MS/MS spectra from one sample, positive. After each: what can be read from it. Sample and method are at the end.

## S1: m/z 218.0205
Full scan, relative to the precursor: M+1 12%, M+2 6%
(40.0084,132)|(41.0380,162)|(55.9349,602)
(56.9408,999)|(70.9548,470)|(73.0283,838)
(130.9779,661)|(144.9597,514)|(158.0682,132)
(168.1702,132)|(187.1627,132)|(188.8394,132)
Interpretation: Likely inorganic or metal-containing ion. It comes off at 1758 s. CE 20.

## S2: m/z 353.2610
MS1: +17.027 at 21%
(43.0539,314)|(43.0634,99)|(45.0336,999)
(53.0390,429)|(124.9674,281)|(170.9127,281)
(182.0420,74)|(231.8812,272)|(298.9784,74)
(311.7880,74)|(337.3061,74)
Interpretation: Low-mass fragments fit 45.0336 C2H5O+, 43.0539 C3H7+. No confident formula. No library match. It comes off at 1758 s. CE 20.

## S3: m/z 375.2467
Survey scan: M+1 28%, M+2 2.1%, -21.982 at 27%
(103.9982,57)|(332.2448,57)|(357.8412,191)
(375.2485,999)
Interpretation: Ion formula probably C21H36NaO4+. This ion alone may not settle the call. It comes off at 1758 s. CE 20.

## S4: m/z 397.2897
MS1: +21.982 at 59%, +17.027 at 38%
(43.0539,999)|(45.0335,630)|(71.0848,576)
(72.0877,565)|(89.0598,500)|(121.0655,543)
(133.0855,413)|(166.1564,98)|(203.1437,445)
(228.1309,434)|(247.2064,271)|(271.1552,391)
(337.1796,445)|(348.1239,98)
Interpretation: Low-mass fragments fit 71.0848 C5H11+, 45.0335 C2H5O+, 43.0539 C3H7+. No confident formula. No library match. It comes off at 1758 s. CE 20.

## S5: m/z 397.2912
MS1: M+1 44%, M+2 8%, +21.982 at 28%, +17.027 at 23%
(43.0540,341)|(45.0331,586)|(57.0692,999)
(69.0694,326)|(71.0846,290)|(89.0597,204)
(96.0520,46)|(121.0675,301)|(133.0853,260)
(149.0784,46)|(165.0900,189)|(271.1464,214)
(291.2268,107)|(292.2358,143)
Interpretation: Ion formula probably C23H41O5+. The call may need more than this one scan. It comes off at 1759 s. CE 20.
Candidates for C23H40O5 [M+H]+, with the chance of each: CCCCCCC(C)(C)c1ccc(OCCOCCOCCOCCO)cc1, p=0.12 | nonoxynol 4, CCCCCCCCCc1ccc(OCCOCCOCCOCCO)cc1, p=0.11 | none of these, p=0.77
Annotated peaks: 43.0540: C3H7+ | 45.0331: C2H5O+ | 57.0692: C4H9+ | 69.0694: C5H9+ | 71.0846: C5H11+ | 165.0900: C10H13O2+

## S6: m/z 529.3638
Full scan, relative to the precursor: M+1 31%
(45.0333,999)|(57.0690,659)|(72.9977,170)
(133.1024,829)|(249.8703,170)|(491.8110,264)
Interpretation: Low-mass fragments fit 57.0690 C4H9+, 45.0333 C2H5O+. No confident formula. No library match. It comes off at 1759 s. CE 20.

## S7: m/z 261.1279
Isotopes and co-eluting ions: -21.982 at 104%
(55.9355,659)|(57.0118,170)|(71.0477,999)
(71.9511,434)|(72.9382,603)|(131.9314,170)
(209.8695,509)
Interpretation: Ion formula probably C10H22NaO6+. This ion alone may not settle the call. Much of the strong signal is not assigned to this ion. It comes off at 1759 s. CE 20.

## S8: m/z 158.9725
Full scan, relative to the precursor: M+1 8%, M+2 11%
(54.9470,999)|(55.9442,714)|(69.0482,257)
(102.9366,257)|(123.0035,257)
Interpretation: Likely inorganic or metal-containing ion. It comes off at 1760 s. CE 20.

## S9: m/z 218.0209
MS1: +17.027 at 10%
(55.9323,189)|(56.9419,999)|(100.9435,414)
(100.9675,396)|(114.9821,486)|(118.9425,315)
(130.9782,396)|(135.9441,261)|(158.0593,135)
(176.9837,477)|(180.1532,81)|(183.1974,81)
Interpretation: Likely inorganic or metal-containing ion. It comes off at 1760 s. CE 20.

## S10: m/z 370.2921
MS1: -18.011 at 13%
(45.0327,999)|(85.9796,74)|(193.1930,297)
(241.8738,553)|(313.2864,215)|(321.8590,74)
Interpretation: Ion formula probably C21H40NO4+. It comes off at 1760 s. CE 20.
Annotated peaks: 45.0327: C2H5O+ | 193.1930: C14H25+

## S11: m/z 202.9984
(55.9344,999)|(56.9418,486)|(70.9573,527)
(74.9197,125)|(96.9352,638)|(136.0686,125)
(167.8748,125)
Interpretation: Likely inorganic or metal-containing ion. It comes off at 1761 s. CE 20.

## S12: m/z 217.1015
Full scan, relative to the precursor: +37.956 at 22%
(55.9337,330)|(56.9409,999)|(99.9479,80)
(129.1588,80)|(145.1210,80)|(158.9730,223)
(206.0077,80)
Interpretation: Likely inorganic or metal-containing ion. This scan alone may not settle the call. It comes off at 1762 s. CE 20.

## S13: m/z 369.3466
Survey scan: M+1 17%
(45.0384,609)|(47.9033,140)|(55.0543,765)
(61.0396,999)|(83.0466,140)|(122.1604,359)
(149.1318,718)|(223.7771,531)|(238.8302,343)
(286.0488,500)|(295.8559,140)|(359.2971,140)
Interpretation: Low-mass fragments fit 149.1318 C11H17+, 55.0543 C4H7+. No confident formula. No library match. It comes off at 1762 s. CE 20.

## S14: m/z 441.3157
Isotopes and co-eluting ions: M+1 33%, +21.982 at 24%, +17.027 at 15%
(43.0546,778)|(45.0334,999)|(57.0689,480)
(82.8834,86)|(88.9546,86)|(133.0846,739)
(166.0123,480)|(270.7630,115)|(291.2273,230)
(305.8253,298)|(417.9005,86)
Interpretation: Low-mass fragments fit 133.0846 C6H13O3+, 57.0689 C4H9+, 45.0334 C2H5O+. Commonly read as 133.0846 (polyethylene glycol unit), though other structures fit. No confident formula. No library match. It comes off at 1762 s. CE 20.

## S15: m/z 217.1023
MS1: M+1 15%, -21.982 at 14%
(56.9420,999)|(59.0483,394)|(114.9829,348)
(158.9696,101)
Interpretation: Likely inorganic or metal-containing ion. This scan alone may not settle the call. It comes off at 1763 s. CE 20.

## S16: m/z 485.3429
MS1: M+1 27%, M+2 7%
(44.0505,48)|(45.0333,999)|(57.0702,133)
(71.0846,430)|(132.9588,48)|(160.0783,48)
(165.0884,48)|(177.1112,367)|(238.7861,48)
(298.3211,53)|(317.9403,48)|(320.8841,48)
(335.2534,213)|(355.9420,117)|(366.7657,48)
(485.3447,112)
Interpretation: Formula candidates: C27H49O7+ (46% of fragment height). The first would be C27H48O7 as [M+H]+. If C27H49O7+: assigned ions: 71.0846 C5H11+, 57.0702 C4H9+, 45.0333 C2H5O+. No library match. It comes off at 1763 s. CE 20.

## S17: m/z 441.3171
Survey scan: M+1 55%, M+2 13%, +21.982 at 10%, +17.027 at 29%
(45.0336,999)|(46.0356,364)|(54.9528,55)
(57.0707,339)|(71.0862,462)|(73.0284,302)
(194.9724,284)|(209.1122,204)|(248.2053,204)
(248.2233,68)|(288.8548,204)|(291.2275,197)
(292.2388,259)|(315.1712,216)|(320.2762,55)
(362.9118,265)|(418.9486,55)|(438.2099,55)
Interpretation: Low-mass fragments fit 73.0284 C3H5O2+, 45.0336 C2H5O+. No confident formula. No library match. It comes off at 1763 s. CE 20.

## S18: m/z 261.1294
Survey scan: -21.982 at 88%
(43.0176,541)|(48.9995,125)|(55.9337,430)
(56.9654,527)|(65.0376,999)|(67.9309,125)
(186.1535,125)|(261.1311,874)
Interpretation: Low-mass fragments fit 65.0376 C5H5+, 43.0176 C2H3O+. No confident formula. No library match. It comes off at 1763 s. CE 20.

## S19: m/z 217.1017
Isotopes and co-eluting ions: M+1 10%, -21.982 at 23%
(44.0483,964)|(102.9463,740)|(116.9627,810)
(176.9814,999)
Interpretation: Likely inorganic or metal-containing ion. This scan alone may not settle the call. It comes off at 1763 s. CE 20.

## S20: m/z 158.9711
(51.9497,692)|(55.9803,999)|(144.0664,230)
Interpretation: Likely inorganic or metal-containing ion. This scan alone may not settle the call. It comes off at 1763 s. CE 20.

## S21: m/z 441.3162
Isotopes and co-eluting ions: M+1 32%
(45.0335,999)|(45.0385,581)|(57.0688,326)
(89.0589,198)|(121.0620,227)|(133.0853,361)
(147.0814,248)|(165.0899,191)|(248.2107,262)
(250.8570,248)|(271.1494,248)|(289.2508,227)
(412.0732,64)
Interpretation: [M+H]+ of C25H44O6; best candidate, uncertain: CCCCCCCCCc1ccc(OCCOCCOCCOCCOCCO)cc1. It comes off at 1763 s. CE 20.
Annotated peaks: 45.0335: C2H5O+ | 57.0688: C4H9+ | 165.0899: C10H13O2+ | 248.2107: C17H28O+• | 289.2508: C20H33O+

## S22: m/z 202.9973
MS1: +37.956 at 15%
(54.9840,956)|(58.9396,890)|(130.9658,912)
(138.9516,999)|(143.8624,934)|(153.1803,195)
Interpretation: Likely inorganic or metal-containing ion. It comes off at 1764 s. CE 20.

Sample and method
Organism: Homo sapiens
MS platform: Bruker TIMS tof MS
Preparation in this study: Urine centrifuged, passed through 10 kDa FASP membrane (filtrate and residue collected) or left untreated, water-diluted; reversed-phase C18 LC, Bruker timsTOF/QTOF, positive mode, auto-MS/MS.
Run details: extract: FASP residue (concentrate); material: urine; chromatography: Reversed phase; Bruker Intensity Solo 1.8 C18-2 (2.1 × 100 mm 1.8 μm 90 Å)
Study: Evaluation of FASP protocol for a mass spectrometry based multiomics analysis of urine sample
